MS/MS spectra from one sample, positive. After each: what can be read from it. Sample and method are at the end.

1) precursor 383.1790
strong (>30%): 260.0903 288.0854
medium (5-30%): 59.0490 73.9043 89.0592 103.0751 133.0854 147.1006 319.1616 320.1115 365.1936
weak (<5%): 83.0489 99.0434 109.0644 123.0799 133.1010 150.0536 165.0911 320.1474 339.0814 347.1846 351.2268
Small ions: 147.1006 C7H15O3+, 133.0854 C6H13O3+, 103.0751 C5H11O2+, 89.0592 C4H9O2+, 59.0490 C3H7O+. Tentative formulas, best first: C18H27N2O7+ 0.31. Retention time: 5.0 min.

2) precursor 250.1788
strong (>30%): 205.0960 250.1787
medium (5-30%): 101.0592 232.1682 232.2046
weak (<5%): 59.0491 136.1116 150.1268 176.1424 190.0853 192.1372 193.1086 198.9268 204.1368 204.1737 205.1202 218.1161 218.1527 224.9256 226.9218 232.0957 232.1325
C15H24NO2+; most likely C15H23NO2 as [M+H]+. No structure assigned. Retention time: 5.0 min.

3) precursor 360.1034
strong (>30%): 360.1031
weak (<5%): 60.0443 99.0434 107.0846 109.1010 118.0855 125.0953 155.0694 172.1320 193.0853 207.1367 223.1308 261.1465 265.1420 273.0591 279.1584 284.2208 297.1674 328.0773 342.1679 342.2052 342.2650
Losses from the precursor: CH4O to 328.0773. Small ions: 172.1320 C9H18NO2+, 155.0694 C8H11O3+, 125.0953 C8H13O+, 118.0855 C5H12NO2+, 107.0846 C8H11+, 99.0434 C5H7O2+, 60.0443 C2H6NO+. Tentative formulas, best first: C16H19NNaO7+ 0.12. Retention time: 5.0 min.

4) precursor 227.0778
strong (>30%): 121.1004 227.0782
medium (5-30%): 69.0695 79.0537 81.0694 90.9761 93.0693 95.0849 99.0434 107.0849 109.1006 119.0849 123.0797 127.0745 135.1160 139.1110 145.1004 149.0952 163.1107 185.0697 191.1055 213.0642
Tentative composition C11H12N2NaO2+. The call may need more than this one scan. Retention time: 5.0 min.

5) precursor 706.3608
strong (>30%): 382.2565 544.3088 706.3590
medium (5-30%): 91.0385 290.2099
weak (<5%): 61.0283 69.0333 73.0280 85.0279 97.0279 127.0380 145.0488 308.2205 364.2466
Losses from the precursor: C6H10O5 to 544.3088, C12H20O10 to 382.2565. Tentative formulas, best first: C33H56NO15+ 0.83. Under C33H56NO15+: main product ions: 544.3088 C27H46NO10+, 382.2565 C21H36NO5+, 290.2099 C18H28NO2+, 97.0279 C5H5O2+, 91.0385 C3H7O3+, 85.0279 C4H5O2+, 61.0283 C2H5O2+. Retention time: 5.1 min.

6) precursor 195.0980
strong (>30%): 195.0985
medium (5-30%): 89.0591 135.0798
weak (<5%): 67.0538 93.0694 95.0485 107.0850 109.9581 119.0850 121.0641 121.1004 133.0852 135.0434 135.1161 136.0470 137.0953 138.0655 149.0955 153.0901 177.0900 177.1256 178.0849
Tentative composition C9H16NaO3+. Estimated probability 0.65. Retention time: 5.1 min.
Assigned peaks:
  m/z 195.0985 C9H16NaO3+ precursor
  m/z 153.0901 C9H13O2+ (loss of H3NaO)
  m/z 137.0953 C9H13O+ (loss of H3NaO2)
  m/z 135.0798 C9H11O+ (loss of H5NaO2)
  m/z 133.0852 C6H13O3+ (loss of C3H3Na)
  m/z 121.1004 C9H13+ (loss of H3NaO3)
  m/z 121.0641 C8H9O+ (loss of CH7NaO2)
  m/z 119.0850 C9H11+ (loss of H5NaO3)
  m/z 107.0850 C8H11+ (loss of CH5NaO3)
  m/z 95.0485 C6H7O+
  m/z 93.0694 C7H9+
  m/z 89.0591 C4H9O2+
  m/z 67.0538 C5H7+

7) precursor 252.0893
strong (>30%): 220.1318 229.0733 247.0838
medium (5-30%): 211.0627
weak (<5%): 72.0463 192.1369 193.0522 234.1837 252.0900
Reads as metal adduct ion. Estimated probability 0.65. Retention time: 5.1 min.

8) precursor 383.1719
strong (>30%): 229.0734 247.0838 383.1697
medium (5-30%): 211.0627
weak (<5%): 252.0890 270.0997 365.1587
Unassigned. Retention time: 5.1 min.

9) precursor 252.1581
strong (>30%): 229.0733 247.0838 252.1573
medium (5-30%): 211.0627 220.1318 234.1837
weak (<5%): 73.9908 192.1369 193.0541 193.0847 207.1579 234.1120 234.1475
Tentative composition C14H22NO3+. Another ion of the same compound would help confirm this. Much of the strong signal is not assigned to this ion. Retention time: 5.1 min.

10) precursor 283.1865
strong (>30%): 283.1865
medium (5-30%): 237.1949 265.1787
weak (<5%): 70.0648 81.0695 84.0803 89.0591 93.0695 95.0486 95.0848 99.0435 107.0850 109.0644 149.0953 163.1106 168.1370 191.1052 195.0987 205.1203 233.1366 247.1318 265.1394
Small ions: 89.0591 C4H9O2+, 81.0695 C6H9+, 70.0648 C4H8N+. Commonly read as 89.0591 (polyethylene glycol unit), 70.0648 (proline immonium), though other structures fit. Retention time: 5.2 min.

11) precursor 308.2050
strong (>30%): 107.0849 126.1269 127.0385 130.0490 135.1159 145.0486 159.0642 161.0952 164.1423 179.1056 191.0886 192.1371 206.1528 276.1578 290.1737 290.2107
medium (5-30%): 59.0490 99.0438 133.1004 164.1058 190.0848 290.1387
Small ions: 164.1423 C11H18N+, 164.1058 C10H14NO+, 135.1159 C10H15+, 133.1004 C10H13+, 126.1269 C8H16N+, 107.0849 C8H11+, 99.0438 C5H7O2+, 59.0490 C3H7O+. Tentative formulas, best first: C14H30NO6+ 0.41. Retention time: 5.2 min.

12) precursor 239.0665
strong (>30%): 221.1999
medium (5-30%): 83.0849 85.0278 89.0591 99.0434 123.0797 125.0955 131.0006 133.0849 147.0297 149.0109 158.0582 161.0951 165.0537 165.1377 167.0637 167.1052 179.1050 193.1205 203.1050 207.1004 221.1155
Tentative composition C10H16KO4+. Another ion of the same compound would help confirm this. Retention time: 5.3 min.

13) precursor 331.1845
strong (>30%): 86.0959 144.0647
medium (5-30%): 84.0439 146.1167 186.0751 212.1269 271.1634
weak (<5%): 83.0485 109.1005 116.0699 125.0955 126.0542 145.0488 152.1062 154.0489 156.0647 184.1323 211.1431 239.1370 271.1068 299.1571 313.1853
C15H27N2O6+; most likely C15H26N2O6 as [M+H]+. No structure assigned. Likely class: Carboxylic acids and derivatives. Estimated probability 0.79. Retention time: 5.4 min.
Assigned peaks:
  m/z 271.1634 C13H23N2O4+ (loss of C2H4O2)
  m/z 212.1269 C11H18NO3+
  m/z 186.0751 C8H12NO4+
  m/z 184.1323 C10H18NO2+
  m/z 146.1167 C7H16NO2+
  m/z 144.0647 C6H10NO3+
  m/z 86.0959 C5H12N+
  m/z 84.0439 C4H6NO+
Ranked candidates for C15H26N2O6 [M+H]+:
  COC(=O)C(CCC(=O)NC(CC(C)C)C(=O)OC)NC(C)=O (in silico) 0.11
  none of these 0.89

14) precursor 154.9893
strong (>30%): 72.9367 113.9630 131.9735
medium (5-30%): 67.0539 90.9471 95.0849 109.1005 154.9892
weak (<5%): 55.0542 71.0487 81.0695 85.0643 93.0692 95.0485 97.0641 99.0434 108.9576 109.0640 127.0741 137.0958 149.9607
Reads as inorganic or metal-containing ion. Estimated probability 0.80. Retention time: 5.4 min.

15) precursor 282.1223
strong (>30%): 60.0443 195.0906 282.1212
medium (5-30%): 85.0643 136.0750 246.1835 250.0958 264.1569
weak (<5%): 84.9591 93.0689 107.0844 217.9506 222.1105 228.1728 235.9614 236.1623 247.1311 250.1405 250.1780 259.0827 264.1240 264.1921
C16H16N3O2+; most likely C16H15N3O2 as [M+H]+. No structure assigned. Estimated probability 0.72. Retention time: 5.4 min.
Assigned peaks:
  m/z 282.1212 C16H16N3O2+ precursor
  m/z 250.0958 C15H12N3O+ (loss of CH4O)
  m/z 195.0906 C13H11N2+ (loss of C3H5NO2)
  m/z 136.0750 C8H10NO+
  m/z 85.0643 C5H9O+
  m/z 60.0443 C2H6NO+

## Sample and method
Listed for the study as a whole: environmental samples, Synechococcus
Mass spectrometer: Q Exactive Plus
Preparation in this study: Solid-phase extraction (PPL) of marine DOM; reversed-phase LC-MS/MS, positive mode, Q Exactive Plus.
Material: algal extract
Method: positive mode MS2, Q Exactive Plus
Dataset: DOM Inter-Laboratory-LCMS-2021-Lab030
Tags: DOM, Interlab study
